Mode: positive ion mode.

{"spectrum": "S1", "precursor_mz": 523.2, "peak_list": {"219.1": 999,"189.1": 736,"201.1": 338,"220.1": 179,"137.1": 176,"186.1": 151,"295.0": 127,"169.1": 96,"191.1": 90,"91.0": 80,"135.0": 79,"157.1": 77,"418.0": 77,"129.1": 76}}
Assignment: Ion C26H35O11+, likely [M+H]+ of C26H34O11; structure open. Likely class: Lignan glycosides. (p = 0.82). RT 2.2 min.
Chance of each structure for C26H34O11 [M+H]+: Isolariciresinol 9-O-glucoside, COc1cc(C2c3cc(O)c(OC)cc3CC(COC3OC(CO)C(O)C(O)C3O)C2CO)ccc1O, p=0.14 | Isolariciresinol 9'-O-glucoside, COc1cc(C2c3cc(O)c(OC)cc3CC(CO)C2COC2OC(CO)C(O)C(O)C2O)ccc1O, p=0.14 | Isolariciresinol 4'-O-glucoside, COc1cc2c(cc1O)C(c1ccc(OC3OC(CO)C(O)C(O)C3O)c(OC)c1)C(CO)C(CO)C2, p=0.04 | none of these, p=0.68

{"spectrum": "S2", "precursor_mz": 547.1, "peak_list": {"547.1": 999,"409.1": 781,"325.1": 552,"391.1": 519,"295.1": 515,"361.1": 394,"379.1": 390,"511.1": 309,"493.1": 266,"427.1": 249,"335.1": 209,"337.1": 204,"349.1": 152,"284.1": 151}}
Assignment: Ion C26H27O13+, likely [M+H]+ of C26H26O13; structure open. (p = 0.70). RT 2.3 min.
Chance of each structure for C26H28O14 [M+H-H2O]+: Isoschaftoside, O=c1cc(-c2ccc(O)cc2)oc2c(C3OC(CO)C(O)C(O)C3O)c(O)c(C3OCC(O)C(O)C3O)c(O)c12, p=0.07 | Schaftoside, O=c1cc(-c2ccc(O)cc2)oc2c(C3OCC(O)C(O)C3O)c(O)c(C3OC(CO)C(O)C(O)C3O)c(O)c12, p=0.07 | O=c1cc(-c2ccc(O)cc2)oc2c(C3OC(CO)C(O)C(O)C3O)c(O)c(C3OC(CO)C(O)C3O)c(O)c12, p=0.04 | none of these, p=0.82

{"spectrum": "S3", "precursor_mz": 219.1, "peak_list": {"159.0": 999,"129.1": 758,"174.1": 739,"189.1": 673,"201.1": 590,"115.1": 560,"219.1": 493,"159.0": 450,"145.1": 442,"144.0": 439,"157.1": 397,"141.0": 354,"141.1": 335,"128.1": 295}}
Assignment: Ion formula probably C13H15O3+. (p = 0.80). RT 2.2 min.

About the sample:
MS platform: Maxis II HD Bruker q-TOF
Run type: standard
Dataset: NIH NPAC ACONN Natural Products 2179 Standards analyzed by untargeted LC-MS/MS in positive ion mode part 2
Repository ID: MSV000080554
